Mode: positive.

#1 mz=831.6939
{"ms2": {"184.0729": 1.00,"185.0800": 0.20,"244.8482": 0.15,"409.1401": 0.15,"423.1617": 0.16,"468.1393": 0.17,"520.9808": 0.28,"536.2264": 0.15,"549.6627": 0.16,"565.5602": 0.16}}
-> Tentatively the lipid SM 42:0;O4 (C47H97N2O8P, [M+H-H2O]+). It comes off at 413 s.

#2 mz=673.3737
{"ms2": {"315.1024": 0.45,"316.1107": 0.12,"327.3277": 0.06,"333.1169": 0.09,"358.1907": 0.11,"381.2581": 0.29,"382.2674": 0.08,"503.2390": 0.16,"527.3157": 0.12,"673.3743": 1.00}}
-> Precursor loses C6H10O4 to 527.3157. Tentatively Rha-Rha-C10-C10, CCCCCCCC(CC(=O)O)OC(=O)CC(CCCCCCC)OC1OC(C)C(O)C(O)C1OC1OC(C)C(O)C(O)C1O or a related isomer (C32H58O13, [M+Na]+). Class: Fatty Acyls. This scan alone may not settle the call. It comes off at 417 s.
Chance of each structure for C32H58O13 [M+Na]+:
  Rha-Rha-C10-C10, CCCCCCCC(CC(=O)O)OC(=O)CC(CCCCCCC)OC1OC(C)C(O)C(O)C1OC1OC(C)C(O)C(O)C1O, p=54%
  CCCCCCCC(CC(=O)O)OC(=O)CC(CCCCCCC)OC1OC(C)C(O)C(OC2OC(C)C(O)C(O)C2O)C1O, p=4%
  CCCCCCCC(CC(=O)O)OC(=O)CC(CCCCCCC)OC1(OC2OC(C)C(O)C(O)C2O)COC(C)C(O)C1O, p=4%
  CCCCCC(C)C(CC(=O)O)OC(=O)CC(OC1OC(C)C(O)C(O)C1OC1OC(C)C(O)C(O)C1O)C(C)CCCCC, p=3%
  something else, p=35%

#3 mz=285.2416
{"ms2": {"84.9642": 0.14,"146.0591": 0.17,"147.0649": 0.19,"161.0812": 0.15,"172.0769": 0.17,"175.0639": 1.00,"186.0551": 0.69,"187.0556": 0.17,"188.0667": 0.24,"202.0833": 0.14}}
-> Ion formula probably C17H33O3+. The call may need more than this one scan. Much of the strong signal is not assigned to this ion. It comes off at 440 s.

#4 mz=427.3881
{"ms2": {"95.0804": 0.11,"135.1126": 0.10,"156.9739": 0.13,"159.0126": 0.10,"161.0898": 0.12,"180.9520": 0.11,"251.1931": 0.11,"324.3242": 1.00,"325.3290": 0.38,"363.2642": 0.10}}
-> Ion formula C25H51N2O3+; adduct and structure open. This scan alone may not settle the call. It comes off at 444 s.

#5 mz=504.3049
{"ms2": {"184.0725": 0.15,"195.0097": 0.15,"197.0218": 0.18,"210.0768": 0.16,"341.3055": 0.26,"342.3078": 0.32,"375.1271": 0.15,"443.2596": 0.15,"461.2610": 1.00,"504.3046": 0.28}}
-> Likely the lipid LPE 18:0 (C23H48NO7P, [M+Na]+). It comes off at 445 s.

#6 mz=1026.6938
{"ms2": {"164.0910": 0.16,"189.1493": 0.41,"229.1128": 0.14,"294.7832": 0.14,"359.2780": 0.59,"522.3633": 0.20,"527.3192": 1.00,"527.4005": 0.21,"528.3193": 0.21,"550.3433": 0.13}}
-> Ion formula probably C52H100NO18+. This ion alone may not settle the call. Much of the strong signal is not assigned to this ion. It comes off at 452 s.

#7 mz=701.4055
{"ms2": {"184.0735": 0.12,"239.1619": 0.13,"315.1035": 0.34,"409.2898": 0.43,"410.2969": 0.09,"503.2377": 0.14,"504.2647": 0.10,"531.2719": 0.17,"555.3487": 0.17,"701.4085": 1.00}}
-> Precursor loses C6H10O4 to 555.3487. Ion formula C34H62NaO13+; adduct and structure open. This scan alone may not settle the call. It comes off at 458 s.

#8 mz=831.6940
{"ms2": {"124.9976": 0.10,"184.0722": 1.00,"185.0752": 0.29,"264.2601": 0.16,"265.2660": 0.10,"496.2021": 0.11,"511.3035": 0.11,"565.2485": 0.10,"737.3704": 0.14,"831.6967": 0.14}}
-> Ion formula probably C47H96N2O7P+. It comes off at 463 s.

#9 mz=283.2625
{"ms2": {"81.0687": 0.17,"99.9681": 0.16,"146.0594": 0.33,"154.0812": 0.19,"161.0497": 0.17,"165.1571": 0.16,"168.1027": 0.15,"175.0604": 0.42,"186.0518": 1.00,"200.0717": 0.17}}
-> Ion formula probably C18H35O2+. This scan alone may not settle the call. Much of the strong signal is not assigned to this ion. It comes off at 463 s.

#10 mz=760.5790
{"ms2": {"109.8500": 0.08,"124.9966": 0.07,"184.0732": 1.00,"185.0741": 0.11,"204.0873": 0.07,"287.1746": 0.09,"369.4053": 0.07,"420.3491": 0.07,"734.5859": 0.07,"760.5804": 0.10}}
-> Tentatively the lipid PC 34:1 (C42H82NO8P, [M+H]+). This scan alone may not settle the call. It comes off at 471 s.

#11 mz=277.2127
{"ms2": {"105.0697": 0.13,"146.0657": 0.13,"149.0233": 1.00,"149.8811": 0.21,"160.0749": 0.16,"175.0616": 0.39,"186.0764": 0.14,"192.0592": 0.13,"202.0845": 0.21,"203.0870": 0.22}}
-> Not annotated. It comes off at 472 s.

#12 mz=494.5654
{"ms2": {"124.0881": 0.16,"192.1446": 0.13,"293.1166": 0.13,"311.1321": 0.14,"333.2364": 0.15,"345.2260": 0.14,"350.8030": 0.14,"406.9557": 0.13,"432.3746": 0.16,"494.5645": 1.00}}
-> Ion formula probably C34H72N+. This scan alone may not settle the call. Much of the strong signal is not assigned to this ion. It comes off at 472 s.

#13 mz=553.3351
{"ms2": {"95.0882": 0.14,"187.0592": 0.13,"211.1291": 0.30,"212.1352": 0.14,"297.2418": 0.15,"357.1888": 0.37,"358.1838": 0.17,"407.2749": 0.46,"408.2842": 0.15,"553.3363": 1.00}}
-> Precursor loses C6H10O4 to 407.2749. Likely formula C28H50O9 ([M+Na]+, ion C28H50NaO9+). Class: Fatty Acyls. This scan alone may not settle the call. It comes off at 475 s.
Chance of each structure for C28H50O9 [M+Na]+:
  CCCCCCC=CCC(CC(=O)OC(CCCCCCC)CC(=O)O)OC1OC(C)C(O)C(O)C1O, p=11%
  CCCCCCCC=CC(CC(=O)O)OC(=O)CC(CCCCCCC)OC1OC(C)C(O)C(O)C1O (in silico), p=10%
  something else, p=79%

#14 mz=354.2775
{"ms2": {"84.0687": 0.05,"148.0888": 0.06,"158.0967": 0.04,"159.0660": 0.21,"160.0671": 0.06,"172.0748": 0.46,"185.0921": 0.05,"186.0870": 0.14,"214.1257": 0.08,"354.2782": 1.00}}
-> Ion formula probably C24H36NO+. This scan alone may not settle the call. It comes off at 481 s.

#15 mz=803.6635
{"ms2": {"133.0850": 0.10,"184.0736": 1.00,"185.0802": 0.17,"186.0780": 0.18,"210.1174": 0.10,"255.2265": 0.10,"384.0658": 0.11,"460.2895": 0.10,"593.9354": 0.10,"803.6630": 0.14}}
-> Ion formula probably C45H92N2O7P+. It comes off at 491 s.

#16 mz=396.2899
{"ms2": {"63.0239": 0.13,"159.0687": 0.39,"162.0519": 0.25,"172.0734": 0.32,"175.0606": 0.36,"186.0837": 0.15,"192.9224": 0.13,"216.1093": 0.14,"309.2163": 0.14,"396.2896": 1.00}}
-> Ion formula probably C26H38NO2+. This scan alone may not settle the call. Much of the strong signal is not assigned to this ion. It comes off at 493 s.

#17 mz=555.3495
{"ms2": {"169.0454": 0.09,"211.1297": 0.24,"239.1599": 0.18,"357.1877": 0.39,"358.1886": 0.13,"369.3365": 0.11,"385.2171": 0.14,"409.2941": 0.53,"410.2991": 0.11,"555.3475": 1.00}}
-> Tentatively CCCCCCCCCC(CC(=O)O)OC(=O)CC(CCCCCCC)OC1OC(C)C(O)C(O)C1O or a related isomer (C28H52O9, [M+Na]+). Class: Fatty Acyls. It comes off at 494 s.
Chance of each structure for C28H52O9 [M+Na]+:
  CCCCCCCCCC(CC(=O)O)OC(=O)CC(CCCCCCC)OC1OC(C)C(O)C(O)C1O, p=40%
  CCCCCCCCCC(CC(=O)OC(CCCCCCC)CC(=O)O)OC1OC(C)C(O)C(O)C1O, p=15%
  something else, p=45%

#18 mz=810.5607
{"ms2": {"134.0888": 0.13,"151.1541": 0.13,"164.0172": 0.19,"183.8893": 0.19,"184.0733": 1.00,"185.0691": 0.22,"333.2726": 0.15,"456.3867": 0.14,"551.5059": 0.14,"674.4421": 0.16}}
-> Ion formula probably C45H81NO9P+. This scan alone may not settle the call. It comes off at 500 s.

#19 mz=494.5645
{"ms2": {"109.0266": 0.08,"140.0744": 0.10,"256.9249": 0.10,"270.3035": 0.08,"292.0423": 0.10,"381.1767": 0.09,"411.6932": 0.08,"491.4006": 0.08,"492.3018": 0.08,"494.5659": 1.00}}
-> Ion formula probably C34H72N+. This scan alone may not settle the call. It comes off at 503 s.

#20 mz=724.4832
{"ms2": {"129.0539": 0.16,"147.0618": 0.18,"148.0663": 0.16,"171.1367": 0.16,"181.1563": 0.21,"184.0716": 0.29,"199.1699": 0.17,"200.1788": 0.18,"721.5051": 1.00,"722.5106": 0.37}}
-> Ion formula probably C36H70NO13+. This scan alone may not settle the call. It comes off at 504 s.

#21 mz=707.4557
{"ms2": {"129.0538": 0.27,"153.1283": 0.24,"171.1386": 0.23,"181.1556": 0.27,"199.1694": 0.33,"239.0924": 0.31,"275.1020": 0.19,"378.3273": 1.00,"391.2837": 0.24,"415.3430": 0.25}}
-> Ion formula probably C36H67O13+. This scan alone may not settle the call. It comes off at 505 s.
Chance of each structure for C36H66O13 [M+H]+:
  CCCCCCCCCC(CC(=O)O)OC(=O)CC(CCCCCCCCC)OC1OC(C)C(O)C(O)C1OC1OC(C)C(O)C(O)C1O, p=13%
  CCCCCCCCCCC(CC(=O)OC(CCCCCCCC)CC(=O)O)OC1OC(C)C(O)C(O)C1OC1OC(C)C(O)C(O)C1O, p=3%
  something else, p=84%

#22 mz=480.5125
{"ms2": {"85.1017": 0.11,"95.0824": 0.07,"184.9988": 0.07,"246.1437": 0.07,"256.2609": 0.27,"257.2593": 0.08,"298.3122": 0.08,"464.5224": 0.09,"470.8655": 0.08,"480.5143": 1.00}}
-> Ion formula probably C32H66NO+. It comes off at 520 s.

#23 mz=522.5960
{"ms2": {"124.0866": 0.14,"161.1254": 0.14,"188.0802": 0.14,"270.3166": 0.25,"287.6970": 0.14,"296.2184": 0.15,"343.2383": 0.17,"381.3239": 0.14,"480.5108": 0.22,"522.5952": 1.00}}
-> Ion formula probably C36H76N+. Much of the strong signal is not assigned to this ion. It comes off at 527 s.

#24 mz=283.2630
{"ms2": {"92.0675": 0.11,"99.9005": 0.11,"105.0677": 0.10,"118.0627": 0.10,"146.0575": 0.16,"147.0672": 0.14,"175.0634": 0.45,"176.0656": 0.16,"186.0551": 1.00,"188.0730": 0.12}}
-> Ion formula probably C18H35O2+. Much of the strong signal is not assigned to this ion. It comes off at 532 s.

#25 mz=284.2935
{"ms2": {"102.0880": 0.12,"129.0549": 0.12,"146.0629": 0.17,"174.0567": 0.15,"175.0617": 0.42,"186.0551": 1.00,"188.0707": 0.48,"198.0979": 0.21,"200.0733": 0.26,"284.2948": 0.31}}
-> Ion formula C18H38NO+; adduct and structure open. This scan alone may not settle the call. Much of the strong signal is not assigned to this ion. It comes off at 550 s.

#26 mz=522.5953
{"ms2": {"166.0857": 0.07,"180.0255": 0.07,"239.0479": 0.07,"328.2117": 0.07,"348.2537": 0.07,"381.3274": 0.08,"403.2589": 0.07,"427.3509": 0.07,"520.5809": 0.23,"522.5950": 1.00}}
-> Ion formula probably C36H76N+. It comes off at 553 s.

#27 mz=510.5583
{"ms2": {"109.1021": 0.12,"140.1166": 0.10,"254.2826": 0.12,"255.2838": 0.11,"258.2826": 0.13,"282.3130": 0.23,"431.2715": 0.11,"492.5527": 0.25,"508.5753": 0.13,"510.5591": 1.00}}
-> Ion formula probably C34H72NO+. This scan alone may not settle the call. It comes off at 566 s.

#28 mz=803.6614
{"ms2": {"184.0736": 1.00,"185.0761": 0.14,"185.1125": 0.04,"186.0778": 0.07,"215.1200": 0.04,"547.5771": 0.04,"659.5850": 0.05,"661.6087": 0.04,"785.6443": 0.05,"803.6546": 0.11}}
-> Ion formula probably C45H92N2O7P+. Class: Glycerophospholipids. It comes off at 569 s.

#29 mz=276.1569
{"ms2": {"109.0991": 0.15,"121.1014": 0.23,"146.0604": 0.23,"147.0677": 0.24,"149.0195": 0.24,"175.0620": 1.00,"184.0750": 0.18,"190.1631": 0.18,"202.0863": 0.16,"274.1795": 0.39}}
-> Low-mass fragments fit 121.1014 C9H13+. It comes off at 572 s.

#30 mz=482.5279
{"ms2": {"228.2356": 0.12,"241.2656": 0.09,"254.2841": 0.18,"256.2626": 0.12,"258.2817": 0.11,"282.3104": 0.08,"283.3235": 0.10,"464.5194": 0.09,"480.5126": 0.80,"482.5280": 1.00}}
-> Ion formula probably C32H68NO+. This scan alone may not settle the call. It comes off at 578 s.

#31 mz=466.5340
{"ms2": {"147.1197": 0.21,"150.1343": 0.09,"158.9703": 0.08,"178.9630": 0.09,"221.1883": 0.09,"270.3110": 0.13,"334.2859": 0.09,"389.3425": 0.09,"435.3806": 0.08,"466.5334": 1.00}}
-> Ion formula probably C32H68N+. It comes off at 583 s.

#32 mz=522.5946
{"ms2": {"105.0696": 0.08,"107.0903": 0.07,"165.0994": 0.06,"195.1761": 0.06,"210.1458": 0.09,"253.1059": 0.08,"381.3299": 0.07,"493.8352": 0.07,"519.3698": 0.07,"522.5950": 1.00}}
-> Ion formula probably C36H76N+. This scan alone may not settle the call. It comes off at 587 s.

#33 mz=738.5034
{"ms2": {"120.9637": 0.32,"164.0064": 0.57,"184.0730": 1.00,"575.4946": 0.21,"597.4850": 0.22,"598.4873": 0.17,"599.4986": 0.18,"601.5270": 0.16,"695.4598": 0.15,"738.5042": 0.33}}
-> Precursor loses C2H8NO4P to 597.4850. Ion formula probably C39H74NNaO8P+. Class: Glycerophospholipids. It comes off at 588 s.

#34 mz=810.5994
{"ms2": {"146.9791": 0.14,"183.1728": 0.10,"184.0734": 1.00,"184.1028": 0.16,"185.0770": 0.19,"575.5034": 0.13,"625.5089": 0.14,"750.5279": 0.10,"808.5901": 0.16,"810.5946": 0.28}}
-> Likely the lipid PC 38:4 (C46H84NO8P, [M+H]+). It comes off at 588 s.

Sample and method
Source: Pseudomonas aeruginosa
Instrument: maXis
Run details: strain: PACF09; treatment: no bicarbonate (control)
Title: Bicarbonate and Pseudomonas 3D
